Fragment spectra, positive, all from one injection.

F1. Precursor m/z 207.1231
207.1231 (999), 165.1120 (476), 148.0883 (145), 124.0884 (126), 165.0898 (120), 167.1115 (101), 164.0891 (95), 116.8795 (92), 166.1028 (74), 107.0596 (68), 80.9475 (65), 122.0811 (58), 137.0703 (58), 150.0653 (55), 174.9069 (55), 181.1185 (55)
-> Ion formula C10H15N4O+; adduct and structure open. A better scan would help confirm this. Observed at 8.9 min.

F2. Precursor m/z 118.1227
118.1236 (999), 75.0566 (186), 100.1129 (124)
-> Likely formula C6H15NO ([M+H]+, ion C6H16NO+). Observed at 8.4 min.

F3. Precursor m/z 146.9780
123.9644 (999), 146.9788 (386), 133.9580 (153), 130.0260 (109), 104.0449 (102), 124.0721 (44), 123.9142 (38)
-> Reads as inorganic or metal-containing ion. Observed at 8.8 min.

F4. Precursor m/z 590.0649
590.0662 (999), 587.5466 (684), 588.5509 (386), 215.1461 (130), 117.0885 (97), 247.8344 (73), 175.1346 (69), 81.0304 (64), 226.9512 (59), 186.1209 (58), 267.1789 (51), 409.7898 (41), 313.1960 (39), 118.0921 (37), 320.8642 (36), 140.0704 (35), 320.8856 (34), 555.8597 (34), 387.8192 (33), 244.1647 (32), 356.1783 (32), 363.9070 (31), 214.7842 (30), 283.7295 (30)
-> Reads as inorganic or metal-containing ion. Observed at 8.8 min.

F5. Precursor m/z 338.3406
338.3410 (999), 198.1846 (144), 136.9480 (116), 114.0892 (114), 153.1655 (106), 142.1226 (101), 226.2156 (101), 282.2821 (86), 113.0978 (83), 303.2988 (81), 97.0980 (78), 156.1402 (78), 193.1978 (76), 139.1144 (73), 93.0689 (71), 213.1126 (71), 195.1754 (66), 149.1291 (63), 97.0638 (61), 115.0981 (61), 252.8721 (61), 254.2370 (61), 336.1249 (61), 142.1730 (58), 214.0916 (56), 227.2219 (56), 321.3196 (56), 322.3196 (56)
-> Ion formula C22H44NO+; adduct and structure open. A better scan would help confirm this. Observed at 8.3 min.

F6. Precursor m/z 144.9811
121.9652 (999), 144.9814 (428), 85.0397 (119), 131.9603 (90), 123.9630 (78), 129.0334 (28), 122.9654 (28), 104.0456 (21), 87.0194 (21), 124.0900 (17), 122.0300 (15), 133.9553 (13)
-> Reads as inorganic or metal-containing ion. Observed at 8.7 min.

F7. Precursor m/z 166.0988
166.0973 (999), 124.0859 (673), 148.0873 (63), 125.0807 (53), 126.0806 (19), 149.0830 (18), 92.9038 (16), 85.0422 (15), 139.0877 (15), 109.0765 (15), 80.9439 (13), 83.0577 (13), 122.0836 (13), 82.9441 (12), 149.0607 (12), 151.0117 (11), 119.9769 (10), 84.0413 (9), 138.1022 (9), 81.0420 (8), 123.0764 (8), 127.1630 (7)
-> Tentative composition C8H12N3O+. A better scan would help confirm this. Observed at 9.0 min.

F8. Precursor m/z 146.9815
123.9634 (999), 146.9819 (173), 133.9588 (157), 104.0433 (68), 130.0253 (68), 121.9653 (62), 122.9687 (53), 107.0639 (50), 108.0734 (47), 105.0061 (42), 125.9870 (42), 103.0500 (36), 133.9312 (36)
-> Reads as inorganic or metal-containing ion. Observed at 8.9 min.

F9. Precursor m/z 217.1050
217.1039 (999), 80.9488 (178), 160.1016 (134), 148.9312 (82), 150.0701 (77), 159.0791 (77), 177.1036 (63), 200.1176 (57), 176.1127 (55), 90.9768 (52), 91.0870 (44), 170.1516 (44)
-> Reads as inorganic or metal-containing ion. A better scan would help confirm this. Observed at 8.4 min.

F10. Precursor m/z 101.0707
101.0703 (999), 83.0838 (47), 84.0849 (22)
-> Tentative composition C4H9N2O+. A better scan would help confirm this. Observed at 8.8 min.

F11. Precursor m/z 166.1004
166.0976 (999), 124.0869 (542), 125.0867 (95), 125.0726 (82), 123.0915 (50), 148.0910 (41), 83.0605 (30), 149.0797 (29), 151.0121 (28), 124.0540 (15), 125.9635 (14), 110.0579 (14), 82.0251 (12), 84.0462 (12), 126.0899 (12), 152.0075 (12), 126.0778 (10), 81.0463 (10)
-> Unknown. Observed at 8.3 min.

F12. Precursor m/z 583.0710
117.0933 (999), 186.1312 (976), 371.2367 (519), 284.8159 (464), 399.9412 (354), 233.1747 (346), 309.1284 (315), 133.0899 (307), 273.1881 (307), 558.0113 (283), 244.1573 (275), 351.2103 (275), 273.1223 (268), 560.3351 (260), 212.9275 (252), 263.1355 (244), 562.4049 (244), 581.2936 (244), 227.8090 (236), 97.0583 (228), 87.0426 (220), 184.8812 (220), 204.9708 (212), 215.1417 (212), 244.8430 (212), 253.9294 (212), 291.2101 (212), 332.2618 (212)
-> Reads as inorganic or metal-containing ion. A better scan would help confirm this. Observed at 8.8 min.

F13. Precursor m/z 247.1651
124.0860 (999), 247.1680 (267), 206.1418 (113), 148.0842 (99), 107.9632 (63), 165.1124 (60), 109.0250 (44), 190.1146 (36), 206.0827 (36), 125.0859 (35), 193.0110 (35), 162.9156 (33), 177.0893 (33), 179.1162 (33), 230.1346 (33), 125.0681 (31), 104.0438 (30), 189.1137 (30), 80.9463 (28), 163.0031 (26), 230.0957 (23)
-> Tentative composition C12H19N6+. A better scan would help confirm this. Observed at 8.5 min.

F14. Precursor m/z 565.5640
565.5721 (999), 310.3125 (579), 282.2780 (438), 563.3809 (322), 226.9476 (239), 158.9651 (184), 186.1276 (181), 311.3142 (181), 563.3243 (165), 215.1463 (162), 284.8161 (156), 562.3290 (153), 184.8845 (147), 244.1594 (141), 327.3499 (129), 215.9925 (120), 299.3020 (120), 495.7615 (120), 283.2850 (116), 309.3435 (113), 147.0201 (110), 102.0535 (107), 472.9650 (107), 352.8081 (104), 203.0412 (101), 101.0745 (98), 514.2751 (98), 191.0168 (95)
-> Tentative composition C36H73N2O2+. A better scan would help confirm this. Observed at 8.7 min.

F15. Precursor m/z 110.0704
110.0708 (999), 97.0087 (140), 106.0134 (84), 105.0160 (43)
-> Ion formula C5H8N3+; adduct and structure open. A better scan would help confirm this. Observed at 8.7 min.

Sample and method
Acquired on: impact
Study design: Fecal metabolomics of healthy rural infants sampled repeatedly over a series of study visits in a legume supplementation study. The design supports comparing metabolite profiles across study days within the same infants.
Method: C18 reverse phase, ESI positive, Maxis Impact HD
Run type: standard
Dataset: Malawi Legume Study
Accession: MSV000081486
